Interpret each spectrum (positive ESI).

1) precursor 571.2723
**MAJOR [>50%]** 268.0922 [C11H14N3O5+] 187.1069 [C8H15N2O3+]
**MODERATE [10-50%]** 367.1595 286.1036 [C11H16N3O6+] 258.1067 [C10H16N3O5+] 240.0975 [C10H14N3O4+] 188.1082 185.0570 [C8H5N6+]
**MINOR [<10%]** 287.1096 269.0957
Likely formula C24H38N6O10 ([M+H]+, ion C24H39N6O10+). (p = 0.79). Retention 125 s.

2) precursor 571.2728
**MAJOR [>50%]** 187.1065 [C8H15N2O3+]
**MODERATE [10-50%]** 428.2133 367.1609 286.1038 [C11H16N3O6+] 269.0936 268.0941 258.1089 [C10H16N3O5+] 240.0975 [C10H14N3O4+]
**MINOR [<10%]** 568.2523 120.0775
Likely formula C24H38N6O10 ([M+H]+, ion C24H39N6O10+). A better scan would help confirm this. (p = 0.78). Retention 127 s.

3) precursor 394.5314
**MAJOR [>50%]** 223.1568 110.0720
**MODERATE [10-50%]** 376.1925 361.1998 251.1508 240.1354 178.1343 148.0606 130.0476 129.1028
Low-mass fragments fit 129.1028 C6H13N2O+. Formula: undetermined. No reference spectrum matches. Retention 124 s.

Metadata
Species: Staphylococcus aureus
MS platform: impact
Medium: RPMI + 10% LB
Time: 3.0 h
Strain: TCH1516
Method: positive polarity, MS2
Study: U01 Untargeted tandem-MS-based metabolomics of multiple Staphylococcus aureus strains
